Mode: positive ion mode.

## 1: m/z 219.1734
Large (50-100%): [57.070 [C4H9+ (loss of C11H14O)]]
Medium (15-50%): [203.141 219.172 [C15H23O+ (precursor)]]
Small (0-15%): [91.053 [C7H7+ (loss of C8H16O)] 93.055 95.083 119.086 [C9H11+ (loss of C6H12O)] 146.112 161.130]
ID: The ion is C15H23O+. A better scan would help confirm this. RT 3489 s.
Possible structures for C15H22O [M+H]+ (probability): C=C1C=C(C(C)(C)C)C(=O)C(C(C)(C)C)=C1: 0.14; 3,5-Di-tert-butylbenzaldehyde, CC(C)(C)c1cc(C=O)cc(C(C)(C)C)c1: 0.04; something else: 0.82

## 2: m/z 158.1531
Large (50-100%): [57.071 [C4H9+ (loss of C5H11NO)] 102.092 [C5H12NO+ (loss of C4H8)] 158.155 [C9H20NO+ (precursor)]]
Medium (15-50%): [46.028 [CH4NO+ (loss of C8H16)] 55.053 [C4H7+ (loss of C5H13NO)] 107.072 130.087]
Small (0-15%): [57.934 102.131]
ID: Ion C9H20NO+, likely [M+H]+ of C9H19NO; structure open. RT 3562 s.

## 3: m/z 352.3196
Large (50-100%): [81.070 [C6H9+]]
Medium (15-50%): [59.049 [C3H7O+] 67.054 [C5H7+] 83.084 87.984 95.085 [C7H11+] 99.043 [C5H7O2+] 111.118 [C8H15+] 123.081 [C8H11O+] 123.115 [C9H15+] 133.084 133.100 141.121 163.113 209.192 [C14H25O+ (loss of C8H17NO)] 305.220 317.287 335.295 [C22H39O2+ (loss of NH3)]]
Small (0-15%): [45.034 [C2H5O+] 57.069 [C4H9+] 69.071 [C5H9+] 109.098 111.080 [C7H11O+] 135.114 204.139 216.182 273.257 [C20H33+ (loss of C2H9NO2)] 317.176]
ID: Ion formula probably C22H42NO2+. RT 3535 s.

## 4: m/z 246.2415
Large (50-100%): [246.243 [C14H32NO2+ (precursor)]]
Medium (15-50%): [43.056 [C3H7+] 57.070 [C4H9+ (loss of C10H23NO2)] 71.084 [C5H11+ (loss of C9H21NO2)] 85.101 [C6H13+ (loss of C8H19NO2)] 102.089 188.124 228.234 [C14H30NO+ (loss of H2O)]]
Small (0-15%): [42.035 [C2H4N+] 44.048 [C2H6N+] 106.084 124.085 228.287 244.225]
ID: Ion C14H32NO2+, likely [M+H]+ of C14H31NO2; structure open. RT 3553 s.
Possible structures for C14H31NO2 [M+H]+ (probability): 2-[decyl(2-hydroxyethyl)amino]ethanol, CCCCCCCCCCN(CCO)CCO: 0.29; something else: 0.71

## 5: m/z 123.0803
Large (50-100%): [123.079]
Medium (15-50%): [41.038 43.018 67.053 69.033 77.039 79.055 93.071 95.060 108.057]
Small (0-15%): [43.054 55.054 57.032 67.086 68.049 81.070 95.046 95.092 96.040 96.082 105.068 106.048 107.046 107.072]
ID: Mass differences fit CH2O to 93.071, C2H2O to 81.070, C2H6O to 77.039. Low-mass fragments fit 93.071 C7H9+, 81.070 C6H9+, 79.055 C6H7+, 77.039 C6H5+, 57.032 C3H5O+, 55.054 C4H7+, 43.054 C3H7+, 43.018 C2H3O+, 41.038 C3H5+. RT 3558 s.

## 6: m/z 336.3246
Large (50-100%): [69.070 [C5H9+] 83.086 [C6H11+] 95.085 [C7H11+] 97.101 [C7H13+] 123.081 [C8H11O+] 156.137 [C9H18NO+ (loss of C13H24)]]
Medium (15-50%): [43.018 [C2H3O+] 43.054 [C3H7+] 81.069 [C6H9+] 89.061 107.085 [C8H11+] 109.101 [C8H13+] 111.116 [C8H15+] 113.058 115.076 123.115 140.106 [C8H14NO+ (loss of C14H28)] 161.136 187.108 193.155 206.082 273.215 293.168 301.284 319.238 319.307]
Small (0-15%): [67.056 [C5H7+] 97.064 [C6H9O+]]
ID: Ion formula probably C22H42NO+. The call may need more than this one scan. RT 3539 s.

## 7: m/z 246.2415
Large (50-100%): [246.241 [C14H32NO2+ (precursor)]]
Medium (15-50%): [41.039 [C3H5+] 88.076 124.087]
Small (0-15%): [44.059 57.074 70.066 81.072 83.060 83.086 [C6H11+ (loss of C8H21NO2)] 102.091 106.087 219.114 228.235 230.129]
ID: The ion is C14H32NO2+. Class: Fatty Acyls. RT 3486 s.

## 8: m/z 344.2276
Large (50-100%): [45.035 [C2H5O+] 89.060 [C4H9O2+]]
Medium (15-50%): [133.085 [C6H13O3+]]
Small (0-15%): [43.018 [C2H3O+] 64.926 88.078 115.056 134.089 151.092 163.075 177.112 [C8H17O4+ (loss of C6H17NO4)] 184.067 210.185 [C13H24NO+ (loss of CH10O7)] 242.147 255.083 255.227 287.880 287.893 298.144 326.304]
ID: Likely heptaethylene glycol, OCCOCCOCCOCCOCCOCCOCCO or a close isomer (C14H30O8, [M+NH4]+). Class: Organooxygen compounds. RT 3475 s.
Possible structures for C14H30O8 [M+NH4]+ (probability): heptaethylene glycol, OCCOCCOCCOCCOCCOCCOCCO: 0.44; something else: 0.56

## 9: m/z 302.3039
Large (50-100%): [302.306 [C18H40NO2+ (precursor)]]
Small (0-15%): [43.018 [C2H3O+] 44.049 [C2H6N+] 45.045 46.041 57.070 [C4H9+] 70.066 [C4H8N+] 73.029 [C3H5O2+] 77.038 83.087 88.077 [C4H10NO+] 99.083 106.087 [C4H12NO2+ (loss of C14H28)] 107.086 [C8H11+ (loss of C10H29NO2)] 120.062 123.081 170.995 171.019 213.047 223.167 223.895 245.112 256.262 [C16H34NO+ (loss of C2H6O)] 258.272 284.142 284.258 284.294 [C18H38NO+ (loss of H2O)] 286.043]
ID: Ion formula probably C18H40NO2+. RT 3560 s.

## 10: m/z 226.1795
Large (50-100%): [43.056 55.054 [C4H7+ (loss of C9H17NO2)] 69.070 [C5H9+ (loss of C8H15NO2)] 83.085 [C6H11+ (loss of C7H13NO2)] 93.069 [C7H9+ (loss of C6H15NO2)] 97.101 [C7H13+ (loss of C6H11NO2)] 163.149 [C12H19+ (loss of CH5NO2)] 173.132 [C13H17+ (loss of 2 H2O + NH3)] 180.170]
Medium (15-50%): [72.081 [C4H10N+ (loss of C9H14O2)] 83.047 85.028 [C4H5O2+ (loss of C9H19N)] 86.058 95.085 [C7H11+ (loss of C6H13NO2)] 97.064 [C6H9O+ (loss of C7H15NO)] 105.071 [C8H9+ (loss of C5H15NO2)] 107.084 [C8H11+ (loss of C5H13NO2)] 121.102 [C9H13+ (loss of C4H11NO2)] 149.134 179.031]
Small (0-15%): [57.035 [C3H5O+ (loss of C10H19NO)] 67.054 [C5H7+ (loss of C8H17NO2)] 96.080 [C6H10N+ (loss of C7H14O2)] 111.081 [C7H11O+ (loss of C6H13NO)] 125.094 179.058 180.100 211.116]
ID: Ion C13H24NO2+, likely [M+H]+ of C13H23NO2; structure open. RT 3475 s.
Possible structures for C13H23NO2 [M+H]+ (probability): azacyclotetradecane-2,14-dione, O=C1CCCCCCCCCCCC(=O)N1: 0.09; 12-cyanododecanoic acid, N#CCCCCCCCCCCCC(=O)O: 0.03; something else: 0.88

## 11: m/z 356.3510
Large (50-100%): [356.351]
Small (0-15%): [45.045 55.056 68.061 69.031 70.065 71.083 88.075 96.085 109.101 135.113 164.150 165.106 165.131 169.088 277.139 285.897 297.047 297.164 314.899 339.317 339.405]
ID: Low-mass fragments fit 109.101 C8H13+, 88.075 C4H10NO+, 70.065 C4H8N+. Often a marker: 70.065 (proline immonium); isomers are possible. RT 3490 s.

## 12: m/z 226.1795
Large (50-100%): [57.069 [C4H9+ (loss of C9H15NO2)] 67.055 [C5H7+ (loss of C8H17NO2)] 79.053 [C6H7+ (loss of C7H17NO2)] 109.101 [C8H13+ (loss of C5H11NO2)] 131.086 [C10H11+ (loss of C3H13NO2)] 180.175 [C12H22N+ (loss of CH2O2)]]
Medium (15-50%): [55.017 [C3H3O+ (loss of C10H21NO)] 71.086 [C5H11+ (loss of C8H13NO2)] 77.037 83.086 [C6H11+ (loss of C7H13NO2)] 93.068 [C7H9+ (loss of C6H15NO2)] 95.086 [C7H11+ (loss of C6H13NO2)] 97.098 98.057 107.087 [C8H11+ (loss of C5H13NO2)] 121.102 [C9H13+ (loss of C4H11NO2)] 123.118 [C9H15+ (loss of C4H9NO2)] 124.111 [C8H14N+ (loss of C5H10O2)] 135.117 [C10H15+ (loss of C3H9NO2)] 140.140 181.034 181.165]
Small (0-15%): [69.072 97.064 [C6H9O+ (loss of C7H15NO)] 109.060 114.092 [C6H12NO+ (loss of C7H12O)] 151.100 179.796]
ID: Ion C13H24NO2+, likely [M+H]+ of C13H23NO2; structure open. RT 3546 s.

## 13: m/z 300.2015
Large (50-100%): [45.035 [C2H5O+] 89.060 [C4H9O2+ (*CCOCCO)]]
Medium (15-50%): [133.087 [C6H13O3+ (*CCOCCOCCO)] 210.184]
Small (0-15%): [46.041 55.054 [C4H7+] 62.059 81.073 85.062 137.095 [C9H13O+ (loss of C3H17NO6)] 175.092 177.110 195.125 220.166 282.277 283.175 [C12H27O7+ (loss of NH3)]]
ID: [M+NH4]+ of C12H26O7, probably Hexaethylene glycol, OCCOCCOCCOCCOCCOCCO. RT 3539 s.
Possible structures for C12H26O7 [M+NH4]+ (probability): Hexaethylene glycol, OCCOCCOCCOCCOCCOCCO: 0.87; something else: 0.13

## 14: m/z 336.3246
Large (50-100%): [45.035 [C2H5O+] 55.054 [C4H7+] 57.070 [C4H9+] 67.055 [C5H7+] 69.070 [C5H9+] 71.085 [C5H11+] 81.069 [C6H9+] 83.084 [C6H11+] 97.099 109.101 [C8H13+] 123.115 133.102 [C10H13+]]
Medium (15-50%): [43.018 [C2H3O+] 43.055 [C3H7+] 45.045 57.033 [C3H5O+] 72.043 84.081 [C5H10N+] 93.069 [C7H9+] 95.086 [C7H11+] 107.064 111.118 113.059 163.148 [C12H19+ (loss of C10H23NO)] 170.153 [C10H20NO+ (loss of C12H22)] 216.139 262.174 301.285]
ID: A weak lead: FA 22:2 amide, C22H41NO, [M+H]+. A better scan would help confirm this. RT 3484 s.

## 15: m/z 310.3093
Large (50-100%): [57.070 [C4H9+] 69.070 [C5H9+] 83.086 [C6H11+] 97.064 [C6H9O+] 97.101 [C7H13+] 100.075 [C5H10NO+] 109.101 [C8H13+] 111.116 [C8H15+ (loss of C12H25NO)] 114.091 [C6H12NO+ (loss of C14H28)]]
Medium (15-50%): [43.018 [C2H3O+] 43.054 [C3H7+] 73.040 81.070 [C6H9+] 83.049 [C5H7O+] 95.084 107.083 109.064 [C7H9O+] 123.117 [C9H15+ (loss of C11H25NO)] 125.132 [C9H17+ (loss of C11H23NO)] 136.075 137.130 139.107 163.146 164.106 209.115 237.218 294.286 310.307 [C20H40NO+ (precursor)]]
ID: A weak lead: FA 20:1 amide, C20H39NO, [M+H]+. RT 3568 s.

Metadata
Species: Homo sapiens
Acquired on: 6545 Q-TOF LC/MS
Dataset: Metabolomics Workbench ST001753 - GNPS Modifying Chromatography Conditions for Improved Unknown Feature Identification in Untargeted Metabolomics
Keywords: GNPS
Accession: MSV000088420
